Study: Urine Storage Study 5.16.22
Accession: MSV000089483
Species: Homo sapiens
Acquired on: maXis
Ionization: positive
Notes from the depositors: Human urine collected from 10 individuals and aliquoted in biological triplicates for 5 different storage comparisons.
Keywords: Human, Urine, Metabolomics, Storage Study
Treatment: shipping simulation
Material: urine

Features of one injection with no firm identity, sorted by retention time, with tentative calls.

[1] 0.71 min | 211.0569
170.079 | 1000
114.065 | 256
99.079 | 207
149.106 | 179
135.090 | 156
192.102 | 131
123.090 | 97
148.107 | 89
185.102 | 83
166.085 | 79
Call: Unassigned.

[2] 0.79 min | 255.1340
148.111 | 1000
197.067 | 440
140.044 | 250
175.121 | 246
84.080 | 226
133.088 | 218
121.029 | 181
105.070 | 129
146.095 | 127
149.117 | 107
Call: Likely formula C12H18N2O4 ([M+H]+, ion C12H19N2O4+). (p = 0.83).
Ranked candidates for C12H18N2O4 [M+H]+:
- pyrraline, NC(CCCCn1c(C=O)ccc1CO)C(=O)O: 0.30
- other: 0.70
Assigned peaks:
- 84.080 = C5H10N+
- 105.070 = C8H9+
- 133.088 = C9H11N+•
- 146.095 = C10H12N+
- 148.111 = C10H14N+
- 175.121 = C11H15N2+ loss of CH4O4
- 197.067 = C9H11NO4+•

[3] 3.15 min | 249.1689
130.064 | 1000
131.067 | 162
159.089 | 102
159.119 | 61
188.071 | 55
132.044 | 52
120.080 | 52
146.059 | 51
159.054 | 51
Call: Low-mass fragments fit 130.064 C9H8N+, 120.080 C8H10N+.

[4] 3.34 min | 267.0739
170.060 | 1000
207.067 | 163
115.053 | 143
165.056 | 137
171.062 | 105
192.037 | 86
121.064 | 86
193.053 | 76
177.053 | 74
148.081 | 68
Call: Ion formula probably C13H12N2NaO3+. (p = 0.78).
Ranked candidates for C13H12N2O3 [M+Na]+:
- 2-[3-(1H-indol-2-yl)prop-2-enoylamino]acetic acid, O=C(O)CNC(=O)C=Cc1cc2ccccc2[nH]1: 0.15
- Indolyl-3-acryloylglycine, O=C(O)CNC(=O)C=Cc1c[nH]c2ccccc12: 0.05
- other: 0.80
Assigned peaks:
- 115.053 = C9H7+
- 121.064 = C8H9O+
- 165.056 = C12H7N+•
- 170.060 = C11H8NO+ loss of C2H4NNaO2
- 177.053 = C10H9O3+ loss of C3H3N2Na

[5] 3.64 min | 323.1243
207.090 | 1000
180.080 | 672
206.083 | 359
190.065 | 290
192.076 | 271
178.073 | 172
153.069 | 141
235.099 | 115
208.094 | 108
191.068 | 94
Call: Not annotated.

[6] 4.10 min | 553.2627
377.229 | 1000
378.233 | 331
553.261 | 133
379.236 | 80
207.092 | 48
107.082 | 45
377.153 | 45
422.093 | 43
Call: Ion formula probably C26H42NaO11+. (p = 0.50).
Assigned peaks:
- 377.153 = C18H26NaO7+
- 553.261 = precursor

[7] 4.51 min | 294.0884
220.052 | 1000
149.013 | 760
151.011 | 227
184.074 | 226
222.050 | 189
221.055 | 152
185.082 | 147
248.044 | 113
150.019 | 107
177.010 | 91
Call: Likely formula C15H16ClNO3 ([M+H]+, ion C15H17ClNO3+). This scan alone may not settle the call. (p = 0.79).
Assigned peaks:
- 149.013 = C9H6Cl+
- 184.074 = C12H10NO+
- 185.082 = C12H11NO+•
- 220.052 = C12H11ClNO+ loss of C3H6O2
- 248.044 = C13H11ClNO2+ loss of C2H6O
